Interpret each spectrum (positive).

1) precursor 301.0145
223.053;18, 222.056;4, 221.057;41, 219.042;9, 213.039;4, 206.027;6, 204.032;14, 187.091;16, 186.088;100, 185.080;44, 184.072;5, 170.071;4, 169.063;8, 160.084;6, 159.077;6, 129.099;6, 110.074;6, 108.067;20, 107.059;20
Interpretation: Mass differences fit SO3 to 221.057. Formula candidates: C10H10ClN4O3S+, score 0.15. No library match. Elutes at 38 s.

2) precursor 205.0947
189.074;6, 188.070;22 C11H10NO2+ loss of NH3, 171.063;6, 170.058;22 C11H8NO+ loss of H2O + NH3, 160.094;5, 160.072;4, 159.090;21 C10H11N2+ tryptophan immonium, 155.060;5 C10H7N2+ loss of CH6O2, 147.061;15, 146.059;100 C9H8NO+ loss of C2H5NO, 145.081;5, 144.079;46 C10H10N+ loss of CH3NO2, 143.072;52, 142.064;30 C10H8N+ loss of CH5NO2, 140.049;4 C10H6N+ loss of CH7NO2, 133.083;6, 132.080;32 C9H10N+ (*Cc1c[nH]c2ccccc12), 131.071;7, 130.064;25 C9H8N+ indolylmethyl (quinolinium), 127.052;4, 119.067;14, 118.064;86 C8H8N+ (*c1c[nH]c2ccccc12), 117.058;17, 116.056;4, 115.053;34 C9H7+ loss of C2H6N2O2, 91.053;6 C7H7+
Interpretation: Likely Tryptophan, NC(Cc1c[nH]c2ccccc12)C(=O)O (C11H12N2O2, [M+H]+). Likely class: Indoles and derivatives. Estimated probability 0.72. Elutes at 39 s.
Chance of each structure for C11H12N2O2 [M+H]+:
  Tryptophan, NC(Cc1c[nH]c2ccccc12)C(=O)O 0.72
  not listed 0.28

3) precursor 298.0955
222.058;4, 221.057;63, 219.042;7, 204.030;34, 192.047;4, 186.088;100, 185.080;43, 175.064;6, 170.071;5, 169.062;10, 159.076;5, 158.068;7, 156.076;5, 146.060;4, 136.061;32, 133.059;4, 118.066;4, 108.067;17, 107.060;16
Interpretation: No confident formula. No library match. Elutes at 48 s.

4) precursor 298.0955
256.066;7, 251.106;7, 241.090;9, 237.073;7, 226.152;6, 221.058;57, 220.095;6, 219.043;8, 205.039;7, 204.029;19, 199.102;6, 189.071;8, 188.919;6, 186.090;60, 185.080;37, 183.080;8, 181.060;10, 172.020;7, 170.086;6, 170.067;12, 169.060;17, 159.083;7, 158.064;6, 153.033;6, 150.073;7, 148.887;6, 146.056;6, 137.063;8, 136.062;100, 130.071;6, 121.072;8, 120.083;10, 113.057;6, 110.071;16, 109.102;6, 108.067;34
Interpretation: No confident formula. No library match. Elutes at 53 s.

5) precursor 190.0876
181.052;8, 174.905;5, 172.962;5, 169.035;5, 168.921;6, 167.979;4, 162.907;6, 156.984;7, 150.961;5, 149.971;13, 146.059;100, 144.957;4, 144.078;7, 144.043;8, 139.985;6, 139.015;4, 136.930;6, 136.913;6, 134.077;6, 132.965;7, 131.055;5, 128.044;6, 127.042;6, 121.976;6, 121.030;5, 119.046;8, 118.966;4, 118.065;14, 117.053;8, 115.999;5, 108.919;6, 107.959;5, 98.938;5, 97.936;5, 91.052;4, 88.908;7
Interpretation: Low-mass fragments fit 118.065 C8H8N+. No confident formula. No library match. Elutes at 95 s.

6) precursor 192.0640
170.911;5, 162.894;5, 160.959;6, 156.991;6, 152.904;6, 150.905;6, 148.065;5, 147.969;5, 147.061;11, 146.059;100 C9H8NO+ loss of CH2O2, 146.027;7, 140.979;6, 139.062;7, 138.066;26, 137.997;5, 137.964;6, 135.042;13 C8H7O2+ loss of C2H3NO, 134.024;6 C7H4NO2+ loss of C3H6O, 130.022;5, 129.052;7, 128.052;14, 123.040;11, 121.975;6, 119.046;11, 118.063;24 C8H8N+ loss of C2H2O3, 117.057;10, 116.051;5, 110.069;17, 109.042;5, 107.052;7, 105.068;6 C8H9+ loss of C2HNO3, 104.054;5, 101.033;5, 100.022;6, 92.054;6, 60.886;5
Interpretation: Likely formula C10H9NO3 ([M+H]+, ion C10H10NO3+). Likely class: Indoles and derivatives. Estimated probability 0.73. Elutes at 102 s.

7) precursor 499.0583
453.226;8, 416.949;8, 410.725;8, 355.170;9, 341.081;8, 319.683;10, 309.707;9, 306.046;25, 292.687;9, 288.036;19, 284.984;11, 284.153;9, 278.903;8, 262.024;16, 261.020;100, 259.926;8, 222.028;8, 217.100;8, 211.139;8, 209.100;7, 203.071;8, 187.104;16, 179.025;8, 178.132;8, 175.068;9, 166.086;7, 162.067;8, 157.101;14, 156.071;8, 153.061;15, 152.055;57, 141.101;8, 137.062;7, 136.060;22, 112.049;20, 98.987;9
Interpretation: Low-mass fragments fit 157.101 C12H13+, 112.049 C4H6N3O+. No confident formula. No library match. Elutes at 121 s.

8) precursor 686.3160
686.318;50 C29H48N7O10S+ (precursor), 622.032;5, 400.245;5, 399.239;19, 398.238;100, 386.133;4, 380.228;10, 302.185;5, 301.184;34, 283.177;5, 270.142;4, 270.105;5, 261.123;4, 245.167;5, 244.162;51, 226.155;12, 185.093;5, 174.061;8, 155.080;14 C7H11N2O2+, 152.053;6, 148.059;4 C5H10NO4+, 147.113;9 C6H15N2O2+, 136.058;6, 130.086;5 C6H12NO2+, 129.100;8, 127.083;5
Interpretation: Likely formula C29H47N7O10S ([M+H]+, ion C29H48N7O10S+). Likely class: Polypeptides. Estimated probability 0.90. Elutes at 135 s.
Chance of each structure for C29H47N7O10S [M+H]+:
  CSCCC(NC(C)=O)C(=O)NC(CC(=O)O)C(=O)N1CCCC1C(=O)NCC(=O)N1CCCC1C(=O)NC(CCCCN)C(=O)O (in silico) 0.21
  not listed 0.79

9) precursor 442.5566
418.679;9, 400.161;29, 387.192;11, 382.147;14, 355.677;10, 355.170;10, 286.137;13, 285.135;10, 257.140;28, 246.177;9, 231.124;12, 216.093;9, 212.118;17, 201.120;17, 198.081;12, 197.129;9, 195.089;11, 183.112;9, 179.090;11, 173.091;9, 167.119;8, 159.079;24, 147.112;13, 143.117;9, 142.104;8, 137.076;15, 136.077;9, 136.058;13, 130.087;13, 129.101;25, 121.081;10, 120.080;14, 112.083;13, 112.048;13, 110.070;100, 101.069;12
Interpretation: Low-mass fragments fit 130.087 C6H12NO2+, 112.048 C4H6N3O+. No confident formula. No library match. Elutes at 170 s.

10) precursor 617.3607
617.360;100 C26H49N8O9+ (precursor), 599.346;4 C26H47N8O8+ loss of H2O, 558.015;4, 556.364;2, 555.360;9 C25H47N8O6+ loss of CH2O3, 540.006;10, 516.315;6, 498.301;6 C22H40N7O6+, 477.987;3, 470.312;6, 455.988;3, 417.246;2, 415.973;3, 400.240;3, 399.234;16, 393.971;3, 383.210;3, 382.204;5, 371.240;4, 364.197;2, 358.209;4 C15H28N5O5+, 329.957;3, 257.157;3, 254.168;4, 253.164;22, 243.130;7, 225.121;6 C11H17N2O3+, 215.136;3, 211.154;5 C10H19N4O+, 201.126;4 C14H17O+, 197.127;5 C10H17N2O2+, 157.106;2, 115.085;3 C5H11N2O+, 113.070;3 C5H9N2O+, 112.086;3 C5H10N3+, 110.070;4 C5H8N3+
Interpretation: Ion formula probably C26H49N8O9+. Estimated probability 0.68. Elutes at 185 s.

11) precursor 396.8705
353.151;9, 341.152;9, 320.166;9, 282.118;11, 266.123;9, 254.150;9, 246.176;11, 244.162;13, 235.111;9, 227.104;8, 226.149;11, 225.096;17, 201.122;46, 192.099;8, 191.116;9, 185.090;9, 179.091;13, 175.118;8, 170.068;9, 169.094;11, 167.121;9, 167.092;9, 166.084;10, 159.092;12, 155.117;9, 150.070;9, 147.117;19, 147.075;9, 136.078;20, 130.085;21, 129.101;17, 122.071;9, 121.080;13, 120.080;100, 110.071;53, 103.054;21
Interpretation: Low-mass fragments fit 147.117 C11H15+, 103.054 C8H7+. No confident formula. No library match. Elutes at 186 s.

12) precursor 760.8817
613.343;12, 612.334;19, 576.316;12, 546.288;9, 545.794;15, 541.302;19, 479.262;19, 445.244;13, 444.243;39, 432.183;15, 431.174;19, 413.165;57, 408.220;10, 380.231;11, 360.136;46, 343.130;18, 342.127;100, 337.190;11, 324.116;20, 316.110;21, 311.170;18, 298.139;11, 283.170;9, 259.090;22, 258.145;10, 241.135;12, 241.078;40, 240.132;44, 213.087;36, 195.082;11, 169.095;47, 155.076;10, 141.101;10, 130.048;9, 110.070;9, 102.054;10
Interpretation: Low-mass fragments fit 102.054 C4H8NO2+. No confident formula. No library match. Elutes at 188 s.

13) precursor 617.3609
617.361;100 C26H49N8O9+ (precursor), 599.348;4 C26H47N8O8+ loss of H2O, 573.331;2 C24H45N8O8+ loss of C2H4O, 556.359;3, 555.360;9 C25H47N8O6+ loss of CH2O3, 540.004;4, 517.314;3, 516.311;7 C22H42N7O7+, 498.299;4 C22H40N7O6+, 477.991;2, 471.304;2, 470.308;5, 453.283;2, 417.243;4, 400.236;3, 399.233;18, 393.970;1, 382.207;5, 371.238;4, 364.198;2, 358.207;5, 257.159;2 C11H21N4O3+, 254.166;3, 253.164;19, 243.133;4, 239.148;2, 228.169;2 C11H22N3O2+, 225.122;10 C11H17N2O3+, 219.131;3, 215.138;2 C10H19N2O3+, 211.154;5 C10H19N4O+, 197.125;3, 187.102;1, 115.086;5 C5H11N2O+, 113.070;2 C5H9N2O+, 112.086;3 C5H10N3+
Interpretation: Ion formula probably C26H49N8O9+. Estimated probability 0.68. Elutes at 190 s.

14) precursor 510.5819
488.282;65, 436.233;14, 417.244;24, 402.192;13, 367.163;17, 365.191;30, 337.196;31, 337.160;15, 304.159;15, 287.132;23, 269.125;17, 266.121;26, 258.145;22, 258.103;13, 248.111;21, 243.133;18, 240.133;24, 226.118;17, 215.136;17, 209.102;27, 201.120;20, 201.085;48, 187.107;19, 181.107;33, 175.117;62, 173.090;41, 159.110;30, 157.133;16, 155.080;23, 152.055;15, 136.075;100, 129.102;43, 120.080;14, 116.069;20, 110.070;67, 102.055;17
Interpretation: Low-mass fragments fit 116.069 C5H10NO2+, 102.055 C4H8NO2+. No confident formula. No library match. Elutes at 191 s.

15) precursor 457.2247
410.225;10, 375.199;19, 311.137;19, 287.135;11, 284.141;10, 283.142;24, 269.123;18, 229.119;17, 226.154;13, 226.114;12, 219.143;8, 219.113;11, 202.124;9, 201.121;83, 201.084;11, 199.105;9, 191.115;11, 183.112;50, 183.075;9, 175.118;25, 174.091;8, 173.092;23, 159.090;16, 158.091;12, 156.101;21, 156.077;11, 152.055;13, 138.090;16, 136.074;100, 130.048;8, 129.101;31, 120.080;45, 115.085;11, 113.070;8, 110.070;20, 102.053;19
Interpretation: Low-mass fragments fit 115.085 C5H11N2O+, 102.053 C4H8NO2+. Formula candidates: C24H33N4O3S+, score 0.08. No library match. Elutes at 196 s.

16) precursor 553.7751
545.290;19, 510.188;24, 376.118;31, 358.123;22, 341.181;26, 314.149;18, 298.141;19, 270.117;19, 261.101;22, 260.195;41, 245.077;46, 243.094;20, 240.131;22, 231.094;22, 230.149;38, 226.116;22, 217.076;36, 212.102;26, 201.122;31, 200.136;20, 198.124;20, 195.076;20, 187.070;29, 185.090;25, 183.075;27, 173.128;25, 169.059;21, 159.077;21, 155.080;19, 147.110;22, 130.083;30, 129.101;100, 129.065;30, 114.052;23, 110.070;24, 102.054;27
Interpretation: Low-mass fragments fit 102.054 C4H8NO2+. No confident formula. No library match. Elutes at 197 s.

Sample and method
Sample origin: Homo sapiens
MS platform: maXis
Study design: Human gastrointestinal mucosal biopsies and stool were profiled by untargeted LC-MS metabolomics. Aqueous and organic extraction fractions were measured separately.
Method: aqueous extract, maXis
Material: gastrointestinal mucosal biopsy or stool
Data set: Human dataset
